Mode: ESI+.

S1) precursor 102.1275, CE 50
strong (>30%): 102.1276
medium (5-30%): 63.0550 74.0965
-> [M+H]+ of C6H15N, probably Triethylamine, CCN(CC)CC. Likely class: Organonitrogen compounds. A better scan would help confirm this. Observed at 7.5 min.
Annotated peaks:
  74.0965: C4H12N+
  102.1276: C6H16N+ precursor
Chance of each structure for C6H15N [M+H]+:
  Triethylamine, CCN(CC)CC, p=0.72
  other, p=0.28

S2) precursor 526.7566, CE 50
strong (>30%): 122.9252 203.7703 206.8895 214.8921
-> Likely inorganic or metal-containing ion. Observed at 7.5 min.

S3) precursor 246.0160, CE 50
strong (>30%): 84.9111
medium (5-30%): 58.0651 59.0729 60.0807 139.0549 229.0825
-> Unknown. Observed at 7.5 min.

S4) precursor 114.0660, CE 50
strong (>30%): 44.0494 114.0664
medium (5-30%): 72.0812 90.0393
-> Likely formula C4H7N3O ([M+H]+, ion C4H8N3O+). Observed at 7.5 min.
Annotated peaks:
  44.0494: C2H6N+
  114.0664: C4H8N3O+ precursor
Chance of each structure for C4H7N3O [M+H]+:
  Creatinine, CN1CC(=O)NC1=N, p=0.37
  other, p=0.63

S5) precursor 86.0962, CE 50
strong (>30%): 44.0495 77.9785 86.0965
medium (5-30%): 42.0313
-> Tentative composition C5H12N+. May be an in-source fragment. Observed at 7.5 min.

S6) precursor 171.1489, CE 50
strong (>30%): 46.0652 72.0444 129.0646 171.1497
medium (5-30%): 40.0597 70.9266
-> Likely formula C9H18N2O ([M+H]+, ion C9H19N2O+). Observed at 7.5 min.
Annotated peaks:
  46.0652: C2H8N+
  72.0444: C3H6NO+
  171.1497: C9H19N2O+ precursor

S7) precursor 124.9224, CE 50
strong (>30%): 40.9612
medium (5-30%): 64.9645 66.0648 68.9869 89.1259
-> Likely inorganic or metal-containing ion. Observed at 7.5 min.

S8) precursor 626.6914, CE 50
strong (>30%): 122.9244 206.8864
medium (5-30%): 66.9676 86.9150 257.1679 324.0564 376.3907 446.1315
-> Likely inorganic or metal-containing ion. Observed at 7.5 min.

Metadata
Organism or sample type: Homo sapiens (uninfected)
Acquired on: Thermo Orbitrap Exploris 240
Material: red blood cells
Time: 12 h
Health: uninfected
Treatment: vehicle (DMSO)
This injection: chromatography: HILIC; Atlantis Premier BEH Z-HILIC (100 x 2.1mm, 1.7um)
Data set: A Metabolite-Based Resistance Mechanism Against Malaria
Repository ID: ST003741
